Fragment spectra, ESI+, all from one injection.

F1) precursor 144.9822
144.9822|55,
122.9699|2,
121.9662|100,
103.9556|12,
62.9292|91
Reads as inorganic or metal-containing ion. Elutes at 11.4 min. Collision energy 53.

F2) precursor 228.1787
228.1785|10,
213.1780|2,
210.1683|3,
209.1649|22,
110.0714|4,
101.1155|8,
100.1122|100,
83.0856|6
[M+H]+ of C12H22N2O2; best candidate, uncertain: 1,8-diazacyclotetradecane-2,7-dione, O=C1CCCCC(=O)NCCCCCCN1. What was isolated is the M+1 isotope of that ion. Elutes at 11.4 min. Collision energy 53.

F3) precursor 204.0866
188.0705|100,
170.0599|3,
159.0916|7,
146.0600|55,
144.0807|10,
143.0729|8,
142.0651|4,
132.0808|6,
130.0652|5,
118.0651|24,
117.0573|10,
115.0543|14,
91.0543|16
No formula scored well. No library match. The spectrum may be mixed. Elutes at 11.4 min. Collision energy 53.

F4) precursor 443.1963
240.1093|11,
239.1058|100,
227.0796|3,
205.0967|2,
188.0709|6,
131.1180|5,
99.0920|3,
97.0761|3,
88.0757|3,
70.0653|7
By mass alone: 131.1180 C6H15N2O+, 70.0653 C4H8N+. No formula scored well. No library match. Elutes at 11.4 min. Collision energy 53.

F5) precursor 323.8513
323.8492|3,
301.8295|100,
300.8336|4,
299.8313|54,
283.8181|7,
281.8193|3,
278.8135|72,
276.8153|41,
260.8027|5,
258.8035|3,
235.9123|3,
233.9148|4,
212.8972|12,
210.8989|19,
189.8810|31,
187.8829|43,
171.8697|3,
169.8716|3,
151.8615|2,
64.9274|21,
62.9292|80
Reads as inorganic or metal-containing ion. Elutes at 11.4 min. Collision energy 53.

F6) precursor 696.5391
680.5140|39,
679.5106|100 C36H67N6O6+ (NH3 lost),
661.5035|4 C36H65N6O5+ (H2O + NH3 lost),
452.3585|4,
435.3341|3,
343.3051|2,
336.2269|5,
330.0270|3,
326.2797|7 C18H36N3O2+,
309.2530|2,
289.0005|4,
228.1593|4 C12H22NO3+,
227.1754|3,
226.1914|6 C12H24N3O+,
211.1527|3,
210.1489|37 C12H20NO2+,
209.1648|28 C12H21N2O+,
182.1539|7 C11H20NO+,
139.0866|3,
128.0706|3,
111.0441|4 C6H7O2+,
100.1123|34 C6H14N+,
100.0758|3,
92.0563|3,
83.0855|5 C6H11+,
82.0651|3,
70.0652|2,
55.0544|11 C4H7+
[M+NH4]+ of C36H66N6O6; a weak lead is O=C1CCCCC(=O)NCCCCCCNC(=O)CCCCC(=O)NCCCCCCNC(=O)CCCCC(=O)NCCCCCCN1 or something close to it. Elutes at 11.4 min. Collision energy 53.
Chance of each structure for C36H66N6O6 [M+NH4]+: O=C1CCCCC(=O)NCCCCCCNC(=O)CCCCC(=O)NCCCCCCNC(=O)CCCCC(=O)NCCCCCCN1, p=0.36; none of these, p=0.64

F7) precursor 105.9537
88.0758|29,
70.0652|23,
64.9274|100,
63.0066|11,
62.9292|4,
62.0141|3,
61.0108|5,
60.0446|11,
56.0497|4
No formula scored well. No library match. Elutes at 11.4 min. Collision energy 53.

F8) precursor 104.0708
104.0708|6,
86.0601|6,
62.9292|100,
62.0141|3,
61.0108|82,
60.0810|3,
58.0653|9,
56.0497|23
Ion C4H10NO2+, likely [M+H]+ of C4H9NO2; structure open. Some main peaks are unassigned, so the spectrum may be mixed. The spectrum may be mixed. Elutes at 11.4 min. Collision energy 53.

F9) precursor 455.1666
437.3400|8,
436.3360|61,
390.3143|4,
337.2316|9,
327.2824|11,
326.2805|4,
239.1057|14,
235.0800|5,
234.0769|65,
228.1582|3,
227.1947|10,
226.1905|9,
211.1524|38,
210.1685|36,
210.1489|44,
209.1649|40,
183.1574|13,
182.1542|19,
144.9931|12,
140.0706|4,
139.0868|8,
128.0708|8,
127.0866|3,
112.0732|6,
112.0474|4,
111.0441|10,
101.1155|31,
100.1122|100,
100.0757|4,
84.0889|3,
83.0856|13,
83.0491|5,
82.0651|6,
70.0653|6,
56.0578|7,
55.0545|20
By mass alone: 139.0868 C7H11N2O+, 128.0708 C6H10NO2+, 111.0441 C6H7O2+, 100.1122 C6H14N+, 83.0856 C6H11+, 82.0651 C5H8N+, 70.0653 C4H8N+, 55.0545 C4H7+. No formula scored well. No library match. The spectrum may be mixed. Elutes at 11.4 min. Collision energy 53.

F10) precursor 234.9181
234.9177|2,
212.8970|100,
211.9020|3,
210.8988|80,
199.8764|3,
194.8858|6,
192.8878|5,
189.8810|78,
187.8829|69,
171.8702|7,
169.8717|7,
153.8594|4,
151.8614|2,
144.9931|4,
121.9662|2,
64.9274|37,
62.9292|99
Reads as inorganic or metal-containing ion. Elutes at 11.4 min. Collision energy 53.

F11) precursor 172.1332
172.1331|100 C9H18NO2+ (precursor),
154.0863|1,
142.1081|1,
142.0868|1,
132.1020|2 C6H14NO2+ (C3H4 lost),
126.1110|1,
126.0913|1 C7H12NO+ (C2H6O lost),
125.1074|15,
114.0913|1 C6H12NO+ (C3H6O lost),
109.1012|1,
108.0810|1 C7H10N+ (C2H8O2 lost),
100.1122|1,
98.0966|3 C6H12N+ (C3H6O2 lost),
89.0710|1,
86.0965|7 C5H12N+ (C4H6O2 lost),
84.0809|2 C5H10N+ (C4H8O2 lost),
83.0730|1,
82.0653|1 C5H8N+ (C4H10O2 lost),
81.0699|1 C6H9+ (C3H9NO2 lost),
72.0808|1 C4H10N+,
72.0445|1 C3H6NO+,
71.0492|1 C4H7O+,
70.0653|1 C4H8N+,
69.0699|1 C5H9+,
69.0336|1 C4H5O+,
68.0496|1 C4H6N+,
67.0543|1 C5H7+,
58.0653|12 C3H8N+,
57.0575|2,
56.0496|1
Ion C9H18NO2+, likely [M+H]+ of C9H17NO2; structure open. Elutes at 11.4 min. Collision energy 53.

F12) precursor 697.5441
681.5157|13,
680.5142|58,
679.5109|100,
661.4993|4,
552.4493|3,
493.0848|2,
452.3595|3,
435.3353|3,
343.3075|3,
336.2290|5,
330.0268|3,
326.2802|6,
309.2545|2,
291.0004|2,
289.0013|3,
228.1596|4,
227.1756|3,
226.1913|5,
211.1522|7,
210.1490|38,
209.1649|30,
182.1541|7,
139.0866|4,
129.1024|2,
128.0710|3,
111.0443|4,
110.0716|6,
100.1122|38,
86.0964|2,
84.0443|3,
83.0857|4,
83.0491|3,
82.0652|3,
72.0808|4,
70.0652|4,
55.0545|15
[M+NH4]+ of C36H66N6O6; best candidate, uncertain: O=C1CCCCC(=O)NCCCCCCNC(=O)CCCCC(=O)NCCCCCCNC(=O)CCCCC(=O)NCCCCCCN1. What was isolated is the M+1 isotope of that ion. The spectrum may be mixed. Elutes at 11.4 min. Collision energy 53.

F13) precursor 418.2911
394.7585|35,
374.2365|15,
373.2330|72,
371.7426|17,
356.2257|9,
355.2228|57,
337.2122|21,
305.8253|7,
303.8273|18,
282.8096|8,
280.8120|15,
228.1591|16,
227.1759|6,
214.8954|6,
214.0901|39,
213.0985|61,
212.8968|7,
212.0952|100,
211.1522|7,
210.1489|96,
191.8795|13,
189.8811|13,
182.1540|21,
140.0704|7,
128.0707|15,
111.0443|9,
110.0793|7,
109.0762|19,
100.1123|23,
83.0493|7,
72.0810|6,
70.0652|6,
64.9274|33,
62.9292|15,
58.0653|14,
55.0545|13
Mass differences fit C2H7N to 373.2330. By mass alone: 140.0704 C7H10NO2+, 128.0707 C6H10NO2+, 111.0443 C6H7O2+, 109.0762 C6H9N2+, 100.1123 C6H14N+, 83.0493 C5H7O+, 72.0810 C4H10N+, 70.0652 C4H8N+, 58.0653 C3H8N+, 55.0545 C4H7+. Tentative formulas, best first: C20H40N3O6+ 0.17. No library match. Elutes at 11.4 min. Collision energy 53.

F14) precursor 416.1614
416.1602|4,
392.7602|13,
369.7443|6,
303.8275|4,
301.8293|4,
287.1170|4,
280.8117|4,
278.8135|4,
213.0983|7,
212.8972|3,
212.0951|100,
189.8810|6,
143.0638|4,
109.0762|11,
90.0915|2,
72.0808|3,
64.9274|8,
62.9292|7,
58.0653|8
By mass alone: 109.0762 C6H9N2+, 58.0653 C3H8N+. No formula scored well. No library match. The spectrum may be mixed. Elutes at 11.4 min. Collision energy 53.

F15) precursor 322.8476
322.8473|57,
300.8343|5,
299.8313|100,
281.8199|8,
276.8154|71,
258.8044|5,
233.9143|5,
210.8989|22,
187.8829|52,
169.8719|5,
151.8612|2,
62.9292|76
Reads as inorganic or metal-containing ion. Elutes at 11.4 min. Collision energy 53.

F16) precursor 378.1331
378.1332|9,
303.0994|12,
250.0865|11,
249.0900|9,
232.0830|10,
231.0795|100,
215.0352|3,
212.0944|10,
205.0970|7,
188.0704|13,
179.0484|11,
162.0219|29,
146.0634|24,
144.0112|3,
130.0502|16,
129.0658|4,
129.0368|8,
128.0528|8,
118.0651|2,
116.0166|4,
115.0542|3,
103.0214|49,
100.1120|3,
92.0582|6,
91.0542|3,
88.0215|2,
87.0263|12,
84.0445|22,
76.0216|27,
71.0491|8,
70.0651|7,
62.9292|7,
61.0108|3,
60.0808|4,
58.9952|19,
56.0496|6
Tentative formulas, best first: C14H24N3O7S+ 0.73. The first would be C14H23N3O7S as [M+H]+. Assuming C14H24N3O7S+: assigned ions: 250.0865 C8H16N3O4S+, 249.0900 C9H17N2O4S+, 231.0795 C9H15N2O3S+, 205.0970 C11H13N2O2+, 188.0704 C11H10NO2+, 162.0219 C5H8NO3S+, 146.0634 C6H12NOS+, 130.0502 C5H8NO3+, 129.0368 C6H9OS+, 128.0528 C6H10NS+, 116.0166 C4H6NOS+, 103.0214 C4H7OS+, 87.0263 C4H7S+, 84.0445 C4H6NO+, 76.0216 C2H6NS+, 71.0491 C4H7O+, 70.0651 C4H8N+, 60.0808 C3H10N+, 58.9952 C2H3S+, 56.0496 C3H6N+. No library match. Elutes at 11.4 min. Collision energy 53.

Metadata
Mass spectrometer: Thermo Q Exactive Orbitrap
Sample: run type: pooled QC; method: MS/MS positive mode; material: Cultured cells; chromatography: HILIC; SeQuant ZIC-pHILIC (150 x 4.2 mm, 5 um)
Data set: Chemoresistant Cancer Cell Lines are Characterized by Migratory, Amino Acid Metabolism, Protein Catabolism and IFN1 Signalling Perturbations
